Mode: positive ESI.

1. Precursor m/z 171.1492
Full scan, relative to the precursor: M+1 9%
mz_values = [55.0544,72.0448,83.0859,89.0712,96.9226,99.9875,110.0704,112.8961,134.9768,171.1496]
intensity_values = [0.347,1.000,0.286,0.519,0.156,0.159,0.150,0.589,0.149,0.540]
[M+H]+ of C9H18N2O; best candidate, uncertain: 3-Cyclohexyl-1,1-dimethylurea, CN(C)C(=O)NC1CCCCC1. Estimated probability 0.59. RT = 22.6 min Energy setting: 35.
Structure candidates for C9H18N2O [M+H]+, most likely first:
3-Cyclohexyl-1,1-dimethylurea, CN(C)C(=O)NC1CCCCC1 (0.59)
N,N,4,4,6-pentamethyl-5,6-dihydro-1,3-oxazin-2-amine, CC1CC(C)(C)N=C(N(C)C)O1 (0.05)
none of these (0.36)

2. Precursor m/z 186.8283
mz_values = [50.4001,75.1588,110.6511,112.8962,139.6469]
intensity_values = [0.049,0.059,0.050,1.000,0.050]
Likely inorganic or metal-containing ion. This scan alone may not settle the call. Estimated probability 0.78. RT = 22.7 min Energy setting: 35.

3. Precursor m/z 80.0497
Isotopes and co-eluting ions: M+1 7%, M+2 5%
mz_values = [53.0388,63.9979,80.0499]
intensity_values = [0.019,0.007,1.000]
Neutral losses: HCN to 53.0388. Best ion formula, uncertain: C5H6N+. Estimated probability 0.87. RT = 22.7 min Energy setting: 35.

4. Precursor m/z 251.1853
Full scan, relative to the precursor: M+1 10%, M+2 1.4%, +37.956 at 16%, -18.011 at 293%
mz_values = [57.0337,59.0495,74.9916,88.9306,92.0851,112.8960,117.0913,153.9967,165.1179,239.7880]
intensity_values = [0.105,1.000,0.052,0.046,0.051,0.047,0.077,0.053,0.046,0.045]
[M+H]+ of C12H26O5; a weak lead is Tetrapropylene glycol, CC(O)COC(C)COC(C)COC(C)CO or something close to it. Class: Organooxygen compounds. Estimated probability 0.51. RT = 22.7 min Energy setting: 35.
Structure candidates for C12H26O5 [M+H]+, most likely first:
Tetrapropylene glycol, CC(O)COC(C)COC(C)COC(C)CO (0.32)
CC(O)COCC(C)OC(C)COCC(C)O (0.07)
1-[2-[2-(2-hydroxypropoxy)propoxy]propoxy]propan-2-ol, CC(O)COCC(C)OCC(C)OCC(C)O (0.06)
3-[3-[3-(3-hydroxypropoxy)propoxy]propoxy]propan-1-ol, OCCCOCCCOCCCOCCCO (0.04)
none of these (0.51)

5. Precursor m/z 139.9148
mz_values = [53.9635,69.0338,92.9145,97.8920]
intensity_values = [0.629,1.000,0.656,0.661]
Likely inorganic or metal-containing ion. Estimated probability 0.65. RT = 22.7 min Energy setting: 35.

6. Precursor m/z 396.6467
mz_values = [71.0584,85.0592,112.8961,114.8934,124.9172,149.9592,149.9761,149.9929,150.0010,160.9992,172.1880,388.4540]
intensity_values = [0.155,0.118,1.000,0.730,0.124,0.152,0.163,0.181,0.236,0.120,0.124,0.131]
Likely inorganic or metal-containing ion. Estimated probability 0.80. RT = 22.7 min Energy setting: 35.

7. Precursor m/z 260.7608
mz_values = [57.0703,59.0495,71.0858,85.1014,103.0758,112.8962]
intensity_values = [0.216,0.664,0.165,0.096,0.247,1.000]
Fragments with one fitting formula: 59.0495 C3H7O+, 57.0703 C4H9+. No confident formula. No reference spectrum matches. The spectrum may be mixed. RT = 22.8 min Energy setting: 35.

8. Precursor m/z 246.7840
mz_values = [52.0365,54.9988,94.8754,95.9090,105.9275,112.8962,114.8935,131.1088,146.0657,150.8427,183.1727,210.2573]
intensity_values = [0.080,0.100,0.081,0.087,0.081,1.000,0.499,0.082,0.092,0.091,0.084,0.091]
Likely inorganic or metal-containing ion. Estimated probability 0.65. RT = 22.8 min Energy setting: 35.

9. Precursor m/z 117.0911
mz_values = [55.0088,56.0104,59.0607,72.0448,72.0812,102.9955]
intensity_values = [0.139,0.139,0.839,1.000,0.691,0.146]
Best ion formula, uncertain: C6H13O2+. May be an in-source fragment. Some main peaks are unassigned, so the spectrum may be mixed. The spectrum may be mixed. RT = 22.8 min Energy setting: 35.

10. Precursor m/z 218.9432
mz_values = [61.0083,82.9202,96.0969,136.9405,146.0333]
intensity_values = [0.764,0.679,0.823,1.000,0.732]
Likely inorganic or metal-containing ion. This scan alone may not settle the call. Estimated probability 0.78. RT = 22.8 min Energy setting: 35.

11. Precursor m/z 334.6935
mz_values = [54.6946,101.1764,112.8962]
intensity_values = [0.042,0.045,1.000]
Likely inorganic or metal-containing ion. This scan alone may not settle the call. Estimated probability 0.78. RT = 22.9 min Energy setting: 35.

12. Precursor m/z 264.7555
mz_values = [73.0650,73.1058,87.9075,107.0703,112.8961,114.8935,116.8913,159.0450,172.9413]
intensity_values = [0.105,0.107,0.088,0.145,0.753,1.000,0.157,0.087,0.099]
No confident formula. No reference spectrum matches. RT = 22.9 min Energy setting: 35.

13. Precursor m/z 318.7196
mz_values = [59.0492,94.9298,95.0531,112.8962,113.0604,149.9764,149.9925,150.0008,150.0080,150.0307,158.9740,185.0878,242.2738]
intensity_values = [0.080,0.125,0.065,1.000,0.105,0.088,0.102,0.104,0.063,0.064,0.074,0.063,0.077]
Likely inorganic or metal-containing ion. Estimated probability 0.80. The spectrum may be mixed. RT = 22.9 min Energy setting: 35.

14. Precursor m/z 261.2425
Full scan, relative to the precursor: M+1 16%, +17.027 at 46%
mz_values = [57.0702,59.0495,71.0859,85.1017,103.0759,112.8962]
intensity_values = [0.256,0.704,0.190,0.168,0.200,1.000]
Ion C15H33O3+, likely [M+H]+ of C15H32O3; structure open. Class: Organooxygen compounds. Estimated probability 0.95. RT = 22.9 min Energy setting: 35.
Structure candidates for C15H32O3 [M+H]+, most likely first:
1-[2-(2-methoxyethoxy)ethoxy]decane, CCCCCCCCCCOCCOCCOC (0.45)
none of these (0.55)

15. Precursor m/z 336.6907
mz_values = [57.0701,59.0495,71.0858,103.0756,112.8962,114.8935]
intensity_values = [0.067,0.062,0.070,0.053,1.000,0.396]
Likely inorganic or metal-containing ion. Estimated probability 0.80. RT = 22.9 min Energy setting: 35.

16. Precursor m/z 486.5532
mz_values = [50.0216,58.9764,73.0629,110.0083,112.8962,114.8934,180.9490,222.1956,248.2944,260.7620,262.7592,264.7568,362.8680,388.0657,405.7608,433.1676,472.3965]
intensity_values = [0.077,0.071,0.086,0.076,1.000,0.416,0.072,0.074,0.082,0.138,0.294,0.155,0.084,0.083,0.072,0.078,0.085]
Likely inorganic or metal-containing ion. Estimated probability 0.80. RT = 22.9 min Energy setting: 35.

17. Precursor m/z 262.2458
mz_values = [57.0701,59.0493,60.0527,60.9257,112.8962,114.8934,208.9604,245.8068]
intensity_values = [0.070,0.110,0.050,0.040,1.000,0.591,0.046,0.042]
Composition C15H33O3+; not identified further. What was isolated is the M+1 isotope of that ion. The spectrum may be mixed. RT = 22.9 min Energy setting: 35.

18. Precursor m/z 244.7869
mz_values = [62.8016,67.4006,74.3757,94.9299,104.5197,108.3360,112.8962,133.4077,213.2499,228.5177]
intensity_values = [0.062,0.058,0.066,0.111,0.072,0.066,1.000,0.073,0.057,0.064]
Likely inorganic or metal-containing ion. This scan alone may not settle the call. Estimated probability 0.78. RT = 22.9 min Energy setting: 35.

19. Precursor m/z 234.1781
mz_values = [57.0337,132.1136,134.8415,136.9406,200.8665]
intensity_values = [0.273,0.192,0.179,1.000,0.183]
Best ion formula, uncertain: C12H25O4+. What was isolated is the M+1 isotope of that ion. The spectrum may be mixed. RT = 23.0 min Energy setting: 35.

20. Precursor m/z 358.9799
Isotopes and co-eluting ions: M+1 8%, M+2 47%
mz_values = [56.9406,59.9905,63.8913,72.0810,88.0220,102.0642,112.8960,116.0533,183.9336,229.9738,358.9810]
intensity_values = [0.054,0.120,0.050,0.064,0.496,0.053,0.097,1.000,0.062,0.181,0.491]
Reads as aluminium adduct ion (AlC15H8O7S+). Estimated probability 0.62. RT = 23.0 min Energy setting: 35.

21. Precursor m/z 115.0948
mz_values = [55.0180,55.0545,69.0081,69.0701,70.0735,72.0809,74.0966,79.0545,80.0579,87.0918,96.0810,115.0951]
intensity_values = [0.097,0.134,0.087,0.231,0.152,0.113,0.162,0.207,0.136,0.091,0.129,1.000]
Neutral losses: H2O + NH3 to 80.0579, CH3NO to 70.0735. [M+H]+ of C6H11NO; best candidate, uncertain: Caprolactam, OC1=NCCCCC1. What was isolated is the M+1 isotope of that ion. Estimated probability 0.68. The spectrum may be mixed. RT = 23.0 min Energy setting: 35.

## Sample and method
Sample origin: Vibrio cholerae
Acquired on: Thermo Fusion Orbitrap
Sample: strain: N16961 background; genotype: wild type; method: hilic pos; material: bacterial cells; sample source: Bacterial origin
Project: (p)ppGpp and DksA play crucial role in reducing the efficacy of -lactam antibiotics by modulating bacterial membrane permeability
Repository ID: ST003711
